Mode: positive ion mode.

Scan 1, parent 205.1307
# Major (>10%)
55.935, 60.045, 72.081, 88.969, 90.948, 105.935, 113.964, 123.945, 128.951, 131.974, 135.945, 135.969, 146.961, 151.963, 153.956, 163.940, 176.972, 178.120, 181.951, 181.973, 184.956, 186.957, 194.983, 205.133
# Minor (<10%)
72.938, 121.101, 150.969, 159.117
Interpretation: Likely inorganic or metal-containing ion. Confidence 0.80. Retention time: 399 s.

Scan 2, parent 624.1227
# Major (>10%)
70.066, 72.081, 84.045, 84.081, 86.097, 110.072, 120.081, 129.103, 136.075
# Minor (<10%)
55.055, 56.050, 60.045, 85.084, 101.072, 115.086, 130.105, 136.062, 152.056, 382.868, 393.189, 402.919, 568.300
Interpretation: By mass alone: 129.103 C6H13N2O+, 120.081 C8H10N+, 110.072 C5H8N3+, 86.097 C5H12N+, 84.081 C5H10N+, 84.045 C4H6NO+, 72.081 C4H10N+, 70.066 C4H8N+, 56.050 C3H6N+. Retention time: 372 s.

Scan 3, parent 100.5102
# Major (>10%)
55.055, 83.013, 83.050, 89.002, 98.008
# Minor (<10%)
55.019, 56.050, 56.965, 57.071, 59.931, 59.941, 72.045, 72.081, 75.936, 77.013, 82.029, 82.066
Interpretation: Unknown. Retention time: 449 s.

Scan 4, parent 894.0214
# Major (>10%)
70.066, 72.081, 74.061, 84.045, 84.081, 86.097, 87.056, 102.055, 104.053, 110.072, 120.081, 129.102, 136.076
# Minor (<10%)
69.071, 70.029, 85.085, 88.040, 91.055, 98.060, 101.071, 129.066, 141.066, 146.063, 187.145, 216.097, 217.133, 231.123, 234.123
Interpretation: By mass alone: 120.081 C8H10N+, 110.072 C5H8N3+, 102.055 C4H8NO2+, 101.071 C4H9N2O+, 91.055 C7H7+, 88.040 C3H6NO2+, 87.056 C3H7N2O+, 86.097 C5H12N+, 84.081 C5H10N+, 84.045 C4H6NO+, 74.061 C3H8NO+, 72.081 C4H10N+, 70.066 C4H8N+, 70.029 C3H4NO+, 69.071 C5H9+. Retention time: 370 s.

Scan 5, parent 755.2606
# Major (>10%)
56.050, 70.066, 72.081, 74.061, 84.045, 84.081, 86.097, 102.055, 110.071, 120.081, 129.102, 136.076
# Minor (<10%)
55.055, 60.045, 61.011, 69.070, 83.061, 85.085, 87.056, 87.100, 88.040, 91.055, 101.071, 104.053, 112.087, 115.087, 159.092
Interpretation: By mass alone: 120.081 C8H10N+, 112.087 C5H10N3+, 110.071 C5H8N3+, 102.055 C4H8NO2+, 101.071 C4H9N2O+, 91.055 C7H7+, 87.056 C3H7N2O+, 86.097 C5H12N+, 84.081 C5H10N+, 84.045 C4H6NO+, 83.061 C4H7N2+, 74.061 C3H8NO+, 72.081 C4H10N+, 70.066 C4H8N+, 60.045 C2H6NO+, 56.050 C3H6N+, 55.055 C4H7+. Retention time: 367 s.

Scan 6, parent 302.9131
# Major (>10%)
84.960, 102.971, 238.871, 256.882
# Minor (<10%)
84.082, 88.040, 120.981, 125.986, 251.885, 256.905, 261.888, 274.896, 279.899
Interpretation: Likely inorganic or metal-containing ion. Confidence 0.80. Retention time: 369 s.

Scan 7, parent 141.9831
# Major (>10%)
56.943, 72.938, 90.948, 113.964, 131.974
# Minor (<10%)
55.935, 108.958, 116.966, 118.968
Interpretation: Likely inorganic or metal-containing ion. Confidence 0.80. Retention time: 411 s.

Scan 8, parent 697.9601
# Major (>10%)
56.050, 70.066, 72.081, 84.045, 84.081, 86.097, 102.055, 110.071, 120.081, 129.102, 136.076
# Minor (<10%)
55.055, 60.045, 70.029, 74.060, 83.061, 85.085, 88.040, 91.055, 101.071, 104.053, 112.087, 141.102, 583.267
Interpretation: By mass alone: 129.102 C6H13N2O+, 120.081 C8H10N+, 112.087 C5H10N3+, 110.071 C5H8N3+, 102.055 C4H8NO2+, 101.071 C4H9N2O+, 88.040 C3H6NO2+, 86.097 C5H12N+, 84.081 C5H10N+, 84.045 C4H6NO+, 83.061 C4H7N2+, 74.060 C3H8NO+, 72.081 C4H10N+, 70.066 C4H8N+, 56.050 C3H6N+, 55.055 C4H7+. Retention time: 369 s.

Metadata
Sample origin: Golden Syrian hamster
Acquired on: Q Exactive Plus
Sample metadata: method: C8 column, positive mode, Q Exactive Plus; treatment: no antibiotics; material: liver; health: infected with Leishmania donovani
Project: Leishmania-8-13-2020-Hamster-liver-gut-spleen-positive
MassIVE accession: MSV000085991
